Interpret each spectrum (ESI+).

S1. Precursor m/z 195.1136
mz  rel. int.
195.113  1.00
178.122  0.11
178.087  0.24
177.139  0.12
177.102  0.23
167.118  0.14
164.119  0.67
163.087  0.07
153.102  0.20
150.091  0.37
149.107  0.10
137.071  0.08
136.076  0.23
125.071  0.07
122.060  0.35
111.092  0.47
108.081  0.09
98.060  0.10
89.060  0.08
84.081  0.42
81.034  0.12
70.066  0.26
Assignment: Tentative composition C10H15N2O2+. Retention 117 s.
Assigned peaks: 70.066: C4H8N+; 81.034: C5H5O+; 84.081: C5H10N+; 98.060: C5H8NO+ (loss of C5H7NO); 108.081: C7H10N+ (loss of C3H5NO2); 111.092: C6H11N2+ (loss of C4H4O2); 122.060: C7H8NO+ (loss of C3H7NO); 125.071: C6H9N2O+ (loss of C4H6O); 136.076: C8H10NO+ (loss of C2H5NO); 137.071: C7H9N2O+ (loss of C3H6O); 149.107: C9H13N2+ (loss of CH2O2); 150.091: C9H12NO+ (loss of CH3NO); 153.102: C8H13N2O+ (loss of C2H2O); 163.087: C9H11N2O+ (loss of CH4O); 167.118: C9H15N2O+ (loss of CO); 177.102: C10H13N2O+ (loss of H2O); 178.087: C10H12NO2+ (loss of NH3); 195.113: C10H15N2O2+ precursor

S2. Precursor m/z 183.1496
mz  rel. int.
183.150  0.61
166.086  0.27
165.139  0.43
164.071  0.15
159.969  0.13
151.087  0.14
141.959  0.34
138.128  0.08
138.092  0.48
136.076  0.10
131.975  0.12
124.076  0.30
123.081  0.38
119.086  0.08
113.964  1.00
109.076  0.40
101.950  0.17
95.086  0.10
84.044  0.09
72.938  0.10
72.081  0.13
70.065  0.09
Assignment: Tentative composition C10H19N2O+. This scan alone may not settle the call. Retention 117 s.

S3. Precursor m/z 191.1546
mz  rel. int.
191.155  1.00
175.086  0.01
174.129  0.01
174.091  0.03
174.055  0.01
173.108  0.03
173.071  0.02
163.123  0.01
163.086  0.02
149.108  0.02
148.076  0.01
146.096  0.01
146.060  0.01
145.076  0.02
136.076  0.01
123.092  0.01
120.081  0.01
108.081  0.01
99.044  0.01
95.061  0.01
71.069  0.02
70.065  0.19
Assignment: Likely formula C12H18N2 ([M+H]+, ion C12H19N2+). Retention 117 s.
Assigned peaks: 70.065: C4H8N+; 95.061: C5H7N2+ (loss of C7H12); 108.081: C7H10N+ (loss of C5H9N); 120.081: C8H10N+ (loss of C4H9N); 123.092: C7H11N2+ (loss of C5H8); 146.096: C10H12N+ (loss of C2H7N); 149.108: C9H13N2+ (loss of C3H6); 163.123: C10H15N2+ (loss of C2H4); 174.129: C12H16N+ (loss of NH3); 191.155: C12H19N2+ precursor

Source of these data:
Source: Homo sapiens
Mass spectrometer: Q Exactive
Treatment: hydrogen peroxide bleaching
Method: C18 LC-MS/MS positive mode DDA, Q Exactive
Material: tooth crown (enamel and dentin)
Dataset: phase 3 300 human teeth samples
Tags: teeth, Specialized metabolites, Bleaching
